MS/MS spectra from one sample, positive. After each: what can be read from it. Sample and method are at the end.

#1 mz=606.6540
95.0858|0.010
97.1014|0.014
111.1172|0.010
284.2953|0.432 "C18H38NO+"
300.3264|0.068 "C19H42NO+"
312.3267|0.024 "C20H42NO+"
326.3421|0.014
340.3581|0.414 "C22H46NO+"
356.3893|0.058 "C23H50NO+"
606.6577|1.000 "precursor"
ID: Ion formula probably C41H84NO+. Estimated probability 0.67. Eluted at 68.6 min.
Possible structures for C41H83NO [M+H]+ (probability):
  CCCCCCCCCCCCCCCCCCCCCC(=O)NCCCCCCCCCCCCCCCCCCC (in silico), p=0.07
  CCCCCCCCCCCCCCCCCCCCCCCNC(=O)CCCCCCCCCCCCCCCCC (in silico), p=0.05
  other, p=0.88

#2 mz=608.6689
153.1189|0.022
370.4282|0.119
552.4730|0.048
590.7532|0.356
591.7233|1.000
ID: Ion formula probably C41H86NO+. This scan alone may not settle the call. Eluted at 69.0 min.

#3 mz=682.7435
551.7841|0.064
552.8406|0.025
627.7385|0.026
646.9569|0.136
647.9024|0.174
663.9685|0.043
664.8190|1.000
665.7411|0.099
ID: Reads as inorganic or metal-containing ion. This scan alone may not settle the call. Estimated probability 0.59. Eluted at 68.3 min.

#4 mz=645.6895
95.0857|0.109 "C7H11+"
97.1014|0.097 "C7H13+"
99.0807|0.099 "C6H11O+"
99.1171|0.009 "C7H15+"
107.0858|0.011 "C8H11+"
109.1014|0.172 "C8H13+"
111.1171|0.083 "C8H15+"
113.0600|0.022
113.0963|0.037 "C7H13O+"
113.1328|0.011 "C8H17+"
121.1012|0.020 "C9H13+"
123.0811|0.009
123.1170|0.192 "C9H15+"
125.0962|0.012 "C8H13O+"
125.1326|0.048 "C9H17+"
127.1120|0.017 "C8H15O+"
135.1170|0.012 "C10H15+"
137.1326|0.085 "C10H17+"
139.1482|0.009 "C10H19+"
141.0911|0.010
141.1276|0.031 "C9H17O+"
149.1325|0.015 "C11H17+"
151.1483|0.067 "C11H19+"
155.1067|0.018
165.1638|0.056 "C12H21+"
179.1798|0.020 "C13H23+"
183.1752|0.010 "C12H23O+"
193.1959|0.011 "C14H25+"
207.2110|0.009 "C15H27+"
324.3628|0.044
325.3664|0.024
587.6147|0.018 "C41H79O+ (loss of C4H10)"
603.6526|0.020
613.6405|0.012
627.6313|0.011
645.6951|1.000 "precursor"
ID: Ion formula probably C45H89O+. Estimated probability 0.56. Eluted at 68.2 min.

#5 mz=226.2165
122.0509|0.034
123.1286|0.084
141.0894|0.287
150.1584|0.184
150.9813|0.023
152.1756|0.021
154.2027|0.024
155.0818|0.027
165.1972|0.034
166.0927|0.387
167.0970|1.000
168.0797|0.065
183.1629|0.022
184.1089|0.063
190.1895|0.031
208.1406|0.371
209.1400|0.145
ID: Ion formula probably C14H28NO+. This scan alone may not settle the call. Much of the strong signal is not assigned to this ion. Eluted at 68.5 min.

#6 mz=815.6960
184.0155|1.000 "C7H7NO3P+"
547.6473|0.022
630.7709|0.045
755.9543|0.066
756.8889|0.025
757.8820|0.047
759.8522|0.026
769.8923|0.056
771.8936|0.021
780.0352|0.061
783.9315|0.045
786.0562|0.023
797.0347|0.076
797.9297|0.633
798.9987|0.043
799.8926|0.085
ID: Ion formula probably C47H96N2O6P+. This scan alone may not settle the call. Estimated probability 0.75. Eluted at 69.3 min.

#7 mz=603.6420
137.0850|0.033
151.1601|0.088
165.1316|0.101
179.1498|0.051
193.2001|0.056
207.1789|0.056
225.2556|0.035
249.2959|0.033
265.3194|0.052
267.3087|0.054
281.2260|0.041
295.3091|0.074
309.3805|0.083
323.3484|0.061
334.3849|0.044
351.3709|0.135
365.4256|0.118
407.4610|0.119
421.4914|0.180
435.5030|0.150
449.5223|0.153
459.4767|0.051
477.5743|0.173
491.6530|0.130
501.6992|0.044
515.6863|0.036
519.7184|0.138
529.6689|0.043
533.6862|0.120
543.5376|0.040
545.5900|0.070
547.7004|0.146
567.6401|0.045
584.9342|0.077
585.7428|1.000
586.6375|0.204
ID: Ion formula probably C42H83O+. This scan alone may not settle the call. Eluted at 68.8 min.

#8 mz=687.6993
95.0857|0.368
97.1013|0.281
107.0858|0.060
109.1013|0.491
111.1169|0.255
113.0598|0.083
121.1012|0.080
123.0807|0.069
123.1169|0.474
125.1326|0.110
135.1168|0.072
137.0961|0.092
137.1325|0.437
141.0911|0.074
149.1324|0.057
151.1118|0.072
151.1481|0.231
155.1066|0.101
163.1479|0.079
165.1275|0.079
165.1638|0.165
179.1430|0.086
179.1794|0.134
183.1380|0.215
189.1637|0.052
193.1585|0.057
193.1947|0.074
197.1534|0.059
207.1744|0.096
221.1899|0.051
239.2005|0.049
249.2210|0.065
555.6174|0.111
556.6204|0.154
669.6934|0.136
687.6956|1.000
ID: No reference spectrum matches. Formula candidates: C47H91O2+ 0.46. Low-mass fragments fit 165.1638 C12H21+, 163.1479 C12H19+, 151.1481 C11H19+, 149.1324 C11H17+, 137.1325 C10H17+, 135.1168 C10H15+, 125.1326 C9H17+, 123.1169 C9H15+, 121.1012 C9H13+, 111.1169 C8H15+, 109.1013 C8H13+, 107.0858 C8H11+, 97.1013 C7H13+, 95.0857 C7H11+. Eluted at 68.4 min.

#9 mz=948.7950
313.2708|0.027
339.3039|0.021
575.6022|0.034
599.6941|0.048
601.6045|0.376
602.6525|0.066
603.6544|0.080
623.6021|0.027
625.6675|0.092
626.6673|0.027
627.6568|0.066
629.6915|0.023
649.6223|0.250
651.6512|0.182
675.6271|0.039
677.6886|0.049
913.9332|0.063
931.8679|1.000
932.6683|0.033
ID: Ion formula probably C61H106NO6+. This scan alone may not settle the call. Much of the strong signal is not assigned to this ion. Eluted at 69.5 min.

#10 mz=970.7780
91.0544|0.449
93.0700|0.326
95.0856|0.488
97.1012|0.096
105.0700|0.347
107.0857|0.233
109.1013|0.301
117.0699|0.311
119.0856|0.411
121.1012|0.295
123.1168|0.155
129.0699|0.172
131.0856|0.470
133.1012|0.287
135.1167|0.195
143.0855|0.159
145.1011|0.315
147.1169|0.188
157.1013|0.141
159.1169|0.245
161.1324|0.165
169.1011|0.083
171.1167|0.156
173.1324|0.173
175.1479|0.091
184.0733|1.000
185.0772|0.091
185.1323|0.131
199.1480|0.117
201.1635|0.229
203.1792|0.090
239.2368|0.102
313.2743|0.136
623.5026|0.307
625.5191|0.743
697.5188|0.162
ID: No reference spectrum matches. No confident formula. Low-mass fragments fit 173.1324 C13H17+, 171.1167 C13H15+, 169.1011 C13H13+, 161.1324 C12H17+, 159.1169 C12H15+, 157.1013 C12H13+, 147.1169 C11H15+, 145.1011 C11H13+, 143.0855 C11H11+, 135.1167 C10H15+, 133.1012 C10H13+, 131.0856 C10H11+, 129.0699 C10H9+, 123.1168 C9H15+, 121.1012 C9H13+, 119.0856 C9H11+, 117.0699 C9H9+, 109.1013 C8H13+, 107.0857 C8H11+, 105.0700 C8H9+, 97.1012 C7H13+, 95.0856 C7H11+, 93.0700 C7H9+, 91.0544 C7H7+. Eluted at 68.9 min.

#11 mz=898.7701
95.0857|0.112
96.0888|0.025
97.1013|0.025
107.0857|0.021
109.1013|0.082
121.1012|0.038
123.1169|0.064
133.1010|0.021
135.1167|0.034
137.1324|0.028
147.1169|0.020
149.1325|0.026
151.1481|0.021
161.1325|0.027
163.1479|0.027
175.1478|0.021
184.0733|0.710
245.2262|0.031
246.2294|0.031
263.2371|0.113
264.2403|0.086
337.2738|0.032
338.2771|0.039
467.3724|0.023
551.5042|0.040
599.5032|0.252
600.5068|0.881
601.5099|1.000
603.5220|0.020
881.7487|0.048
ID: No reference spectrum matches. No confident formula. Low-mass fragments fit 123.1169 C9H15+, 109.1013 C8H13+, 95.0857 C7H11+. Eluted at 68.9 min.

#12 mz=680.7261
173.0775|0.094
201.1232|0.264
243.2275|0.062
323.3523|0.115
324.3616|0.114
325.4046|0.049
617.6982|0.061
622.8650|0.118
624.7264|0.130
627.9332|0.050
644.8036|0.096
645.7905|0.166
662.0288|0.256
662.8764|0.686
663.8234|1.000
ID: Reads as inorganic or metal-containing ion. Estimated probability 0.80. Eluted at 69.1 min.

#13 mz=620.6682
95.0857|0.013 "C7H11+"
97.1013|0.011 "C7H13+"
109.1012|0.012 "C8H13+"
111.1170|0.007 "C8H15+"
123.1169|0.010 "C9H15+"
284.2949|0.115 "C18H38NO+"
284.3310|0.057 "C19H42N+"
298.3104|0.006
300.3258|0.005
312.3263|0.073 "C20H42NO+"
322.3467|0.005
326.3425|0.007 "C21H44NO+"
340.3582|0.175 "C22H46NO+"
354.3727|0.006
368.3890|0.005
590.6230|0.009 "C40H80NO+ (loss of C2H6)"
602.6665|0.012
620.6703|1.000 "precursor"
ID: Ion C42H86NO+, likely [M+H]+ of C42H85NO; structure open. Estimated probability 0.80. Eluted at 69.0 min.
Possible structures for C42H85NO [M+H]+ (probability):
  N-icosyldocosanamide, CCCCCCCCCCCCCCCCCCCCCC(=O)NCCCCCCCCCCCCCCCCCCCC, p=0.10
  N-tetracosyloctadecanamide, CCCCCCCCCCCCCCCCCCCCCCCCNC(=O)CCCCCCCCCCCCCCCCC, p=0.08
  N-docosylicosanamide, CCCCCCCCCCCCCCCCCCCCCCNC(=O)CCCCCCCCCCCCCCCCCCC, p=0.04
  other, p=0.78

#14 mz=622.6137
103.0392|0.070 "C4H7O3+"
118.0500|0.020 "C4H8NO3+"
146.0812|0.011
267.2685|0.079 "C18H35O+"
282.3159|0.368 "C19H40N+"
296.3314|0.023 "C20H42N+"
298.3108|0.022 "C19H40NO+"
300.3261|0.013
323.3312|0.076 "C22H43O+"
324.3264|0.038 "C21H42NO+"
352.3216|0.017 "C22H42NO2+"
370.3322|0.149 "C22H44NO3+"
384.3480|0.008
398.3632|0.018 "C24H48NO3+"
592.6322|0.008
604.5900|0.030
604.6638|0.015
622.6115|1.000 "precursor"
ID: Ion formula probably C40H80NO3+. This scan alone may not settle the call. Estimated probability 0.77. Eluted at 68.5 min.

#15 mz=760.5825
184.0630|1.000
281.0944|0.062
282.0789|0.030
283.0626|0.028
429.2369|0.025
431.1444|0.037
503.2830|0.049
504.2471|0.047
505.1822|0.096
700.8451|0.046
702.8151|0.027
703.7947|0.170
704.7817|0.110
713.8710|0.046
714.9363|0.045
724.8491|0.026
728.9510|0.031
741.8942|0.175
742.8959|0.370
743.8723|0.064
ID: Ion formula probably C42H83NO8P+. This scan alone may not settle the call. Eluted at 68.8 min.

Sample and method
Organism: Homo sapiens
Acquired on: LTQ Orbitrap Velos
Study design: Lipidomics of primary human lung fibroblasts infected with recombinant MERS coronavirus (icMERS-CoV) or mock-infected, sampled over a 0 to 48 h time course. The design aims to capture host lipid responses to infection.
Time: 12 h
Material: primary lung fibroblasts
Treatment: mock infection (control)
Method: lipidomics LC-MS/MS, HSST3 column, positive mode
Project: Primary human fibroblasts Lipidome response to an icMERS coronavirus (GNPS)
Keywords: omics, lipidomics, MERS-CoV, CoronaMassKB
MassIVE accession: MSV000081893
